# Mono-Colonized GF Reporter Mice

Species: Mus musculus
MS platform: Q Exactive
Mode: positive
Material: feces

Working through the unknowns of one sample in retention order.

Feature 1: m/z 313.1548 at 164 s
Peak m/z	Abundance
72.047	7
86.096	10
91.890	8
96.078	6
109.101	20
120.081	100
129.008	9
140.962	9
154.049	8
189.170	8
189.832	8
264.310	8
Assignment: Ion C18H21N2O3+, likely [M+H]+ of C18H20N2O3; structure open. Estimated probability 0.85.
Annotated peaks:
m/z 154.049 C7H8NO3+
m/z 120.081 C8H10N+
m/z 109.101 C8H13+
m/z 86.096 C5H12N+
Candidates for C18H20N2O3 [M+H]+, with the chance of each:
0.17 Phe-Phe, NC(Cc1ccccc1)C(=O)NC(Cc1ccccc1)C(=O)O
0.83 other

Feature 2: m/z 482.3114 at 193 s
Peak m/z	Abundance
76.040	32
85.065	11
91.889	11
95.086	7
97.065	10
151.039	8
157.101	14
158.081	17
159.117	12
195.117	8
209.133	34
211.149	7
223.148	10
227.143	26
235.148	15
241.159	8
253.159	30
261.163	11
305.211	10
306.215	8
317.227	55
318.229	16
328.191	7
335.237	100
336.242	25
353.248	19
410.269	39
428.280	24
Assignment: Ion C26H44NO7+, likely [M+H]+ of C26H43NO7; structure open. Likely class: Steroids and steroid derivatives. This scan alone may not settle the call. Estimated probability 0.88.
Annotated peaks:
m/z 428.280 C26H38NO4+ (loss of 3 H2O)
m/z 410.269 C26H36NO3+ (loss of H8O4)
m/z 353.248 C24H33O2+
m/z 335.237 C24H31O+
m/z 317.227 C24H29+
m/z 305.211 C19H29O3+
m/z 261.163 C20H21+
m/z 253.159 C18H21O+
m/z 241.159 C17H21O+
m/z 235.148 C18H19+
m/z 227.143 C16H19O+
m/z 223.148 C17H19+
m/z 211.149 C16H19+
m/z 209.133 C16H17+
m/z 195.117 C15H15+
m/z 159.117 C12H15+
m/z 158.081 C7H12NO3+
m/z 157.101 C12H13+
m/z 151.039 C8H7O3+
m/z 97.065 C6H9O+
m/z 95.086 C7H11+
m/z 85.065 C5H9O+
m/z 76.040 C2H6NO2+
Candidates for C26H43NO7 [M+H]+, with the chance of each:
0.05 CC(CCC(=O)NCC(=O)O)C1CCC2C3C(O)CC4C(O)C(O)CCC4(C)C3CC(O)C12C
0.04 CC(CCC(=O)NCC(=O)O)C1CCC2C3C(O)C(O)C4CC(O)CCC4(C)C3CC(O)C12C (in silico)
0.03 CC(CCC(=O)NCC(=O)O)C1CCC2C3C(O)CC4CC(O)CC(O)C4(C)C3CC(O)C12C (in silico)
0.88 other

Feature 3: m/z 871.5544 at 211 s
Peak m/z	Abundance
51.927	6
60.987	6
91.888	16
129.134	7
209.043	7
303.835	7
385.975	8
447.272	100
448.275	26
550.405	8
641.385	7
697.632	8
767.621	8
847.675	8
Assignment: Tentative composition C48H80NaO12+. Estimated probability 0.74.
Annotated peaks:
m/z 447.272 C24H40NaO6+
m/z 209.043 C8H10NaO5+

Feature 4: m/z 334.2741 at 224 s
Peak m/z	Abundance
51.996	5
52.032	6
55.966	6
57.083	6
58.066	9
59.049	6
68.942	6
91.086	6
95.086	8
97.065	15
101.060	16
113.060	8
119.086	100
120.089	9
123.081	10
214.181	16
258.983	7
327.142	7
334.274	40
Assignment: Ion C21H36NO2+, likely [M]+ of C21H36NO2; structure open. Likely class: Benzene and substituted derivatives. Estimated probability 0.74.
Annotated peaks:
m/z 334.274 precursor
m/z 214.181 C12H24NO2+
m/z 123.081 C8H11O+
m/z 119.086 C9H11+
m/z 113.060 C6H9O2+
m/z 101.060 C5H9O2+
m/z 97.065 C6H9O+
m/z 95.086 C7H11+
m/z 59.049 C3H7O+
m/z 58.066 C3H8N+
Candidates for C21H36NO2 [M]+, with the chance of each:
0.13 CCc1ccc(C[N+](C)(C)CCCCCCCCCC(=O)O)cc1 (in silico)
0.87 other

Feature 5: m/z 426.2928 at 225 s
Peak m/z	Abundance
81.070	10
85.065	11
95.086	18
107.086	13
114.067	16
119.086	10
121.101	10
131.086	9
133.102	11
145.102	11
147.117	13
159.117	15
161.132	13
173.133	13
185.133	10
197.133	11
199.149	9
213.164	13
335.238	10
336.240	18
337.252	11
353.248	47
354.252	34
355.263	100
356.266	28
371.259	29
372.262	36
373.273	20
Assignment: Tentative composition C24H41O6+. What was isolated is the M+1 isotope of that ion.

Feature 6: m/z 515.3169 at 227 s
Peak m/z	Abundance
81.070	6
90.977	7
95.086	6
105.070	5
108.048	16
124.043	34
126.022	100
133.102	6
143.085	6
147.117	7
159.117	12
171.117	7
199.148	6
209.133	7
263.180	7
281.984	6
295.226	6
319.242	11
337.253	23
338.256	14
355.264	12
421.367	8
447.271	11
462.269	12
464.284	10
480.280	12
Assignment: Tentative composition C26H47N2O6S+. Likely class: Steroids and steroid derivatives. Estimated probability 0.72.
Annotated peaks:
m/z 462.269 C26H40NO4S+ (loss of 2 H2O + NH3)
m/z 355.264 C24H35O2+
m/z 338.256 C19H34N2O3+•
m/z 295.226 C18H31O3+
m/z 209.133 C16H17+
m/z 199.148 C15H19+
m/z 171.117 C13H15+
m/z 159.117 C12H15+
m/z 147.117 C11H15+
m/z 143.085 C11H11+
m/z 133.102 C10H13+
m/z 126.022 C2H8NO3S+
m/z 124.043 C3H10NO2S+
m/z 108.048 C3H10NOS+
m/z 105.070 C8H9+
m/z 95.086 C7H11+
m/z 81.070 C6H9+

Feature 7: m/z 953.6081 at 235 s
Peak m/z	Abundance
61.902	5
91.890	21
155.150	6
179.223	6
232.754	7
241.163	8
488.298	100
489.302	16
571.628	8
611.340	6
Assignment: Tentative composition C52H86N2NaO12+. Estimated probability 0.71.
Annotated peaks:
m/z 611.340 C30H52NaO11+
m/z 488.298 C26H43NNaO6+

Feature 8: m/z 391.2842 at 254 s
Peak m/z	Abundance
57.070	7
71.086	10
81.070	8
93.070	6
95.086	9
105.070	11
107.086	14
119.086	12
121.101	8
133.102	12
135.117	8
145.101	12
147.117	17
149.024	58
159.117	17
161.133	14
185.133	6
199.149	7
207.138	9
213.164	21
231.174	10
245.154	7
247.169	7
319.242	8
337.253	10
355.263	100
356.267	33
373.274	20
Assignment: Likely cholic acid, CC(CCC(=O)O)C1CCC2C3C(O)CC4CC(O)CCC4(C)C3CC(O)C12C or a close isomer (C24H40O5, [M+H-H2O]+). Likely class: Steroids and steroid derivatives. Estimated probability 0.74.
Annotated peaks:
m/z 373.274 C24H37O3+ (loss of H2O)
m/z 355.263 C24H35O2+ (loss of 2 H2O)
m/z 337.253 C24H33O+ (loss of 3 H2O)
m/z 319.242 C24H31+ (loss of H8O4)
m/z 247.169 C16H23O2+
m/z 245.154 C16H21O2+
m/z 231.174 C16H23O+
m/z 213.164 C16H21+
m/z 207.138 C13H19O2+
m/z 199.149 C15H19+
m/z 185.133 C14H17+
m/z 161.133 C12H17+
m/z 159.117 C12H15+
m/z 149.024 C8H5O3+
m/z 147.117 C11H15+
m/z 145.101 C11H13+
m/z 135.117 C10H15+
m/z 133.102 C10H13+
m/z 121.101 C9H13+
m/z 119.086 C9H11+
m/z 107.086 C8H11+
m/z 105.070 C8H9+
m/z 95.086 C7H11+
m/z 93.070 C7H9+
m/z 81.070 C6H9+
m/z 71.086 C5H11+
m/z 57.070 C4H9+
Candidates, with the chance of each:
0.35 cholic acid, CC(CCC(=O)O)C1CCC2C3C(O)CC4CC(O)CCC4(C)C3CC(O)C12C as [M+H-H2O]+
0.04 CC(CCC(=O)O)C1CCC2C3CCC4CC(O)CCC4(C)C34OC4CC12C as [M+H]+
0.04 3beta-Hydroxy-11-oxo-5beta-cholan-24-oic Acid, CC(CCC(=O)O)C1CCC2C3CCC4CC(O)CCC4(C)C3C(=O)CC12C as [M+H]+
0.04 CC(CCC(=O)O)C1CCC2C3C(O)CC4CC(O)CCC4(C)C3C(O)CC12C as [M+H-H2O]+
0.04 3alpha,12alpha,15alpha-Trihydroxy-5beta-cholan-24-oic Acid, CC(CCC(=O)O)C1CC(O)C2C3CCC4CC(O)CCC4(C)C3CC(O)C12C as [M+H-H2O]+
0.49 other

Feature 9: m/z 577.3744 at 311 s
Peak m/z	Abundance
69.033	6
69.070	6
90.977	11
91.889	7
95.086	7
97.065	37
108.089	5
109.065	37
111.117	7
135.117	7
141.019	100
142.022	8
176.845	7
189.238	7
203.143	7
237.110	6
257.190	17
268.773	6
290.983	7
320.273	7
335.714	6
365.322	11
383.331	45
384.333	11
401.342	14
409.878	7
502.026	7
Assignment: Ion C33H53O8+, likely [M+H]+ of C33H52O8; structure open. Likely class: Steroids and steroid derivatives. Estimated probability 0.86.
Annotated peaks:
m/z 401.342 C27H45O2+
m/z 383.331 C27H43O+
m/z 365.322 C27H41+
m/z 257.190 C18H25O+
m/z 203.143 C14H19O+
m/z 141.019 C6H5O4+
m/z 135.117 C10H15+
m/z 111.117 C8H15+
m/z 109.065 C7H9O+
m/z 97.065 C6H9O+
m/z 95.086 C7H11+
m/z 69.070 C5H9+
m/z 69.033 C4H5O+
Candidates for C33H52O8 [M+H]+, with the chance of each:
0.05 CC(C)CCCC(C)C1C(OC2OC(C(=O)O)C(O)C(O)C2O)CC2C3CCC4=CC(=O)CCC4(C)C3CCC21C (in silico)
0.03 CC(CCCC(C)C1CCC2C3CCC4=CC(=O)CCC4(C)C3CCC12C)COC1OC(C(=O)O)C(O)C(O)C1O (in silico)
0.03 CC(C)CCC(OC1OC(C(=O)O)C(O)C(O)C1O)C(C)C1CCC2C3CCC4=CC(=O)CCC4(C)C3CCC12C (in silico)
0.89 other
